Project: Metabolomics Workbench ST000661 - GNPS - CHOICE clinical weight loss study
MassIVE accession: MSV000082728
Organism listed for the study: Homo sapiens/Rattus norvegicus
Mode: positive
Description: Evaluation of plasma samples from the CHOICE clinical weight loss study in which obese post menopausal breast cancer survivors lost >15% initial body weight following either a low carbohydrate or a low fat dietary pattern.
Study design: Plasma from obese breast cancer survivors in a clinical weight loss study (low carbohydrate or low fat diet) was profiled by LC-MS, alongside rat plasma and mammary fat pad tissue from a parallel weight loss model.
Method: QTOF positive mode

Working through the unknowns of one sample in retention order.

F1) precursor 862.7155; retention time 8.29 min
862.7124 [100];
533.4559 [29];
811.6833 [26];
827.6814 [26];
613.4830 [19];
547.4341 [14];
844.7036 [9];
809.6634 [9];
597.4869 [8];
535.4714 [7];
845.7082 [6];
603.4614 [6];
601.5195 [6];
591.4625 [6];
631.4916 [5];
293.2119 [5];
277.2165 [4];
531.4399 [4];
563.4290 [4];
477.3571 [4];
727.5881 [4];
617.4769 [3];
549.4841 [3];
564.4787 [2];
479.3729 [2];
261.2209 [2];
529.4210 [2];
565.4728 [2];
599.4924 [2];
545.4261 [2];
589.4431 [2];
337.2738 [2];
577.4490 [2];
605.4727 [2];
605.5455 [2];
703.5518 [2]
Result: Losses from the precursor: H2O to 844.7036, H2O + NH3 to 827.6814. Best ion formula, uncertain: C52H96NO8+.

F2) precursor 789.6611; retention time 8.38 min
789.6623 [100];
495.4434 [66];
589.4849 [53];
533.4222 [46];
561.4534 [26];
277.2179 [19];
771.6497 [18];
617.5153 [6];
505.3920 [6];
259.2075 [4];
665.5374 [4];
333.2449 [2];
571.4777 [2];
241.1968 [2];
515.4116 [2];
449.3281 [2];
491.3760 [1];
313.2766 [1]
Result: Losses from the precursor: H2O to 771.6497. Best ion formula, uncertain: C49H89O7+. Another ion of the same compound would help confirm this.

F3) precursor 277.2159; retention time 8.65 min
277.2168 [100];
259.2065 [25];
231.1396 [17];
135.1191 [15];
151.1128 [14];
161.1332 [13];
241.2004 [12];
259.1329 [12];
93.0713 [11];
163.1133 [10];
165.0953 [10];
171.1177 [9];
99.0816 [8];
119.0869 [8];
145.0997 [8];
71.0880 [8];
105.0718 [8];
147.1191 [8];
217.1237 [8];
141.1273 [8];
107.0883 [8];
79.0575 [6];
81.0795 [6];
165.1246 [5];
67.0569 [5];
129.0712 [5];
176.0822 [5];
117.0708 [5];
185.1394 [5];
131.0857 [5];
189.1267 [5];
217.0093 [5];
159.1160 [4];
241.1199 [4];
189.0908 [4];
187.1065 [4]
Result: Losses from the precursor: H2O to 259.2065. Ion formula C18H29O2+; adduct and structure open.

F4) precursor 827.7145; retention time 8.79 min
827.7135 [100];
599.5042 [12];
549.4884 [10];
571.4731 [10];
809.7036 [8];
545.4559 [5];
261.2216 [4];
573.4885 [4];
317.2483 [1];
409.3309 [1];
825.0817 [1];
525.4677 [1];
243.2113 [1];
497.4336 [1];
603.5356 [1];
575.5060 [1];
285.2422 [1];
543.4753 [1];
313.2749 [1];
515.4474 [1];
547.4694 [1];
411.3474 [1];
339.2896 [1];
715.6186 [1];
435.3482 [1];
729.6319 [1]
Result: Losses from the precursor: H2O to 809.7036. Best ion formula, uncertain: C53H95O6+.

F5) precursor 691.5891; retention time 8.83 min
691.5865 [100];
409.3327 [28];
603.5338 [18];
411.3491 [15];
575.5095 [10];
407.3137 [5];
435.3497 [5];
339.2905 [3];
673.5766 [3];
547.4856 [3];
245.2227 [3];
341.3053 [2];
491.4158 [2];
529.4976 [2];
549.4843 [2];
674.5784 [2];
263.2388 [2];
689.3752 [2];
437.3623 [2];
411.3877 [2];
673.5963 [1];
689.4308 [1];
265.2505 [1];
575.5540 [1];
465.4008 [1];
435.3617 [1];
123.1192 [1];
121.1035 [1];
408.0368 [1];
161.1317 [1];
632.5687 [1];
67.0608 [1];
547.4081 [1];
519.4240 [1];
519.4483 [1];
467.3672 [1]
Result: Losses from the precursor: H2O to 673.5766. Best ion formula, uncertain: C43H79O6+.

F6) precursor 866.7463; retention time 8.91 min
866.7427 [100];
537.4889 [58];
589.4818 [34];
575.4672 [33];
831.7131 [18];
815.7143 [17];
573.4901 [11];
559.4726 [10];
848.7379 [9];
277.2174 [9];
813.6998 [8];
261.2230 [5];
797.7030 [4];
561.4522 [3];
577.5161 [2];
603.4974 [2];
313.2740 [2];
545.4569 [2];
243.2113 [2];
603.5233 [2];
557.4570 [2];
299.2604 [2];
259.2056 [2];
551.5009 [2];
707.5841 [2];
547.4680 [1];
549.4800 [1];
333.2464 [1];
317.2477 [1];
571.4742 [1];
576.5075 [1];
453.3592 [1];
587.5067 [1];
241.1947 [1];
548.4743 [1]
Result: Losses from the precursor: H2O to 848.7379, H2O + NH3 to 831.7131. Best ion formula, uncertain: C52H100NO8+.

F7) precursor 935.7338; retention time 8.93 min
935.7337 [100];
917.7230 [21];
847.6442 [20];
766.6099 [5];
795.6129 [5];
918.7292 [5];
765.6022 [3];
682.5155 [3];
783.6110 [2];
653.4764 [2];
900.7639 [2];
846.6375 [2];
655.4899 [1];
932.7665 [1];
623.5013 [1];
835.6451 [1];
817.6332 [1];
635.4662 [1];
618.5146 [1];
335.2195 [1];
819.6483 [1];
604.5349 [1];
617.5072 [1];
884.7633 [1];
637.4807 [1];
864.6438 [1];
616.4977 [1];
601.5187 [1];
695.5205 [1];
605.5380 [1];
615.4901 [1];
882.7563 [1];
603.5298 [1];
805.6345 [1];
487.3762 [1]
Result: Losses from the precursor: H2O to 917.7230. Best ion formula, uncertain: C57H100NaO8+.

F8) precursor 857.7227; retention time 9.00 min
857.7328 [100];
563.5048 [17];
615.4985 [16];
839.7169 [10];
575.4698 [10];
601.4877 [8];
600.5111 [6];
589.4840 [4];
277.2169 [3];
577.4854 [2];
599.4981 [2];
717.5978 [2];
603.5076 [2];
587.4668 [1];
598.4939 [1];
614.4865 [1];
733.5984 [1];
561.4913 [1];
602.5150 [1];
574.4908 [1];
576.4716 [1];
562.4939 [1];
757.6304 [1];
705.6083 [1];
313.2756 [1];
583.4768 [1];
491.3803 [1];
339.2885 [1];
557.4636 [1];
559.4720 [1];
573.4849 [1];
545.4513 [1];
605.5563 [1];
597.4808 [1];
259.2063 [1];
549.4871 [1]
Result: Best ion formula, uncertain: C54H97O7+. Another ion of the same compound would help confirm this.

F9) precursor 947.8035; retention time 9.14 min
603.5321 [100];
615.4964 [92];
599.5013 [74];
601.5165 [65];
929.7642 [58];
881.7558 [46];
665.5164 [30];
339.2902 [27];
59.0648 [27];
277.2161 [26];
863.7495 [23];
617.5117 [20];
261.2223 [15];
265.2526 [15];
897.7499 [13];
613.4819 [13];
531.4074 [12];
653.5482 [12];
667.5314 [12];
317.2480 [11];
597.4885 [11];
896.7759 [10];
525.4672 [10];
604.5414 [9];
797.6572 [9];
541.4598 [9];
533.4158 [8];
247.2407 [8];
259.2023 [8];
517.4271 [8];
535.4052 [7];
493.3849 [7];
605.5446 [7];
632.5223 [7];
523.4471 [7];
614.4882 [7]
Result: Best ion formula, uncertain: C60H108NaO6+.

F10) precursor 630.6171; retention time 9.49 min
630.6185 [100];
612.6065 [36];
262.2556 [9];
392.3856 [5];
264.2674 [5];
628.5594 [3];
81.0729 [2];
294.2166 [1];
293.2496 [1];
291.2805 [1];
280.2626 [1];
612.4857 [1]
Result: Losses from the precursor: H2O to 612.6065. Likely formula C42H81NO3 ([M+H-H2O]+, ion C42H80NO2+).

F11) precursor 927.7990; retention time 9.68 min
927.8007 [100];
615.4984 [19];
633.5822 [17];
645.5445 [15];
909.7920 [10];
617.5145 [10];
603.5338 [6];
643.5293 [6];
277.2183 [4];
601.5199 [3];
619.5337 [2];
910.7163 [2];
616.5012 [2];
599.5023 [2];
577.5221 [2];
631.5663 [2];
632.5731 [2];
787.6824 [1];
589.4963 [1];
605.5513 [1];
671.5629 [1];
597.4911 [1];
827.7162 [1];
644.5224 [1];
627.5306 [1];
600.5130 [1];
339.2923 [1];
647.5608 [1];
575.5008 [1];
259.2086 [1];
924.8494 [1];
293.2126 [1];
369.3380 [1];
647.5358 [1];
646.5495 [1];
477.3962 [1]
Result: Losses from the precursor: H2O to 909.7920. Best ion formula, uncertain: C59H107O7+. Another ion of the same compound would help confirm this.

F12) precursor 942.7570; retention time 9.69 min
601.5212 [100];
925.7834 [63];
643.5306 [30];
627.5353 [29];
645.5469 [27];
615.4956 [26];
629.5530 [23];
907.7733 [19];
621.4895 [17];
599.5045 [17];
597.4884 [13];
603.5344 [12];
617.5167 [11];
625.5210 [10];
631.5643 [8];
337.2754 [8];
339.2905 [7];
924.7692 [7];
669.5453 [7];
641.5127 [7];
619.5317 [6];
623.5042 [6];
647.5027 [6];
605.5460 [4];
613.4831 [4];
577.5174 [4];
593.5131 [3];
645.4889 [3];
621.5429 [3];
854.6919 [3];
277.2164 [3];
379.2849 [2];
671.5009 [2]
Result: Likely formula C61H96O6 ([M+NH4]+, ion C61H100NO6+). A better scan would help confirm this.

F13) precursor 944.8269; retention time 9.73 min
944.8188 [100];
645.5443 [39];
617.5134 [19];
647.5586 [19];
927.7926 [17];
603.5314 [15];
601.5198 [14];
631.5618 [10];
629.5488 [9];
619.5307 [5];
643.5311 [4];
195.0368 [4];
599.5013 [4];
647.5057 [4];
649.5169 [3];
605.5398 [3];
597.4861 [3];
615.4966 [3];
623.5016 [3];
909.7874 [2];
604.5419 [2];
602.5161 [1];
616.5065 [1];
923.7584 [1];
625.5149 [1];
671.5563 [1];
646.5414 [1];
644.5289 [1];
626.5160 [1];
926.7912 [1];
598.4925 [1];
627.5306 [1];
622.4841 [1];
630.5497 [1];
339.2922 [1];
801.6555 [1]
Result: Formula: undetermined. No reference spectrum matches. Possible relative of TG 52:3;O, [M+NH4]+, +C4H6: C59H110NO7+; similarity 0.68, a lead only.

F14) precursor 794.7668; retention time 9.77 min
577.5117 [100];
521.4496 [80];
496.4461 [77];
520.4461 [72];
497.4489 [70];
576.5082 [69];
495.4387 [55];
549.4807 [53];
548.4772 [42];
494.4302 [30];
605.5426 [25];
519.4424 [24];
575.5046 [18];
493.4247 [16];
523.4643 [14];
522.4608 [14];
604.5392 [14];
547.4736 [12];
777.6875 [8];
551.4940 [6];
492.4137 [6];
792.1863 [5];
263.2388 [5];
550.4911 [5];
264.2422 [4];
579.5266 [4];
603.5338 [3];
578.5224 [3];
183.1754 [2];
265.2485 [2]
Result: Best ion formula, uncertain: C50H100NO5+. Some main peaks are unassigned, so the spectrum may be mixed.

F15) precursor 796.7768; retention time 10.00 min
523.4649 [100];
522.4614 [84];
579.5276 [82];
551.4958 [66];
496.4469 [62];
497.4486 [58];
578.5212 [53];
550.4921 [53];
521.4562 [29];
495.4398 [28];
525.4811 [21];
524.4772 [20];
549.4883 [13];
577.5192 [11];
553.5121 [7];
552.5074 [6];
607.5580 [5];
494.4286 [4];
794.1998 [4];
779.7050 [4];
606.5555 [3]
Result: Best ion formula, uncertain: C50H102NO5+. Some main peaks are unassigned, so the spectrum may be mixed.

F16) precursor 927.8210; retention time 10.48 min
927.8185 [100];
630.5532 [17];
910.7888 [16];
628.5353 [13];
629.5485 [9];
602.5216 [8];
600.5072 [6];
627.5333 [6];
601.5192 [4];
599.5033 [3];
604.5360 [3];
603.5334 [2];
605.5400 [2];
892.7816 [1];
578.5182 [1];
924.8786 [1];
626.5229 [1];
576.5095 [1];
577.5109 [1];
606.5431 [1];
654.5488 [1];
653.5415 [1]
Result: Ion formula C59H108NO6+; adduct and structure open. The selected precursor is its M+1 isotope peak.
